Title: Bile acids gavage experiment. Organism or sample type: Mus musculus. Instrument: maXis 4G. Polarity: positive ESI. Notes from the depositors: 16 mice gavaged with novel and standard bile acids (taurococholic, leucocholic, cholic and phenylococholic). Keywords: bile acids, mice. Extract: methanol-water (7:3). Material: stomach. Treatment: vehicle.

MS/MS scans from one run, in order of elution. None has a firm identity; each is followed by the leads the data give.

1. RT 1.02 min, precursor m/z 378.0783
Dominant [above 40% of base peak]: 152.0554 [C4H10NO5+]
Intermediate [10-40%]: 135.0289 [C4H7O5+], 136.0612, 153.0405
Minor [below 10%]: 86.0980, 93.0482, 97.0299, 113.0017, 128.0460 [C4H6N3O2+], 150.0888, 180.0613 [C4H10N3O5+], 198.1210, 201.1219, 304.1132, 350.0889
-> Best ion formula, uncertain: C11H17N5O8P+.
Possible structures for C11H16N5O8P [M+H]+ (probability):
COP(=O)(O)OCC1OC(n2cnc3c(=O)[nH]c(N)nc32)C(O)C1O 0.09
COC1C(COP(=O)(O)O)OC(n2cnc3c(=O)[nH]c(N)nc32)C1O 0.05
CC1(O)C(O)C(COP(=O)(O)O)OC1n1cnc2c(=O)[nH]c(N)nc21 0.05
COC1C(O)C(COP(=O)(O)O)OC1n1cnc2c(=O)[nH]c(N)nc21 0.05
COP(=O)(O)OC1C(O)C(CO)OC1n1cnc2c(=O)[nH]c(N)nc21 0.04
other 0.72

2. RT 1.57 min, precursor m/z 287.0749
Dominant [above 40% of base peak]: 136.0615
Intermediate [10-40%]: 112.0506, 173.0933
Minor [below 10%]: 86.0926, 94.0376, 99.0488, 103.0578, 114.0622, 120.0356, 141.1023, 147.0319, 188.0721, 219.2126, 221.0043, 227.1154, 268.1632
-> Small ions: 112.0506 C4H6N3O+.

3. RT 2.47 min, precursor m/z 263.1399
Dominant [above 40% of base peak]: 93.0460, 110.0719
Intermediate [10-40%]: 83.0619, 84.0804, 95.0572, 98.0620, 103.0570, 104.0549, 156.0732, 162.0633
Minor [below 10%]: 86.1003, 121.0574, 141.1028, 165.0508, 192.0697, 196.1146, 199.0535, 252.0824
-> Small ions: 141.1028 C7H13N2O+, 84.0804 C5H10N+.
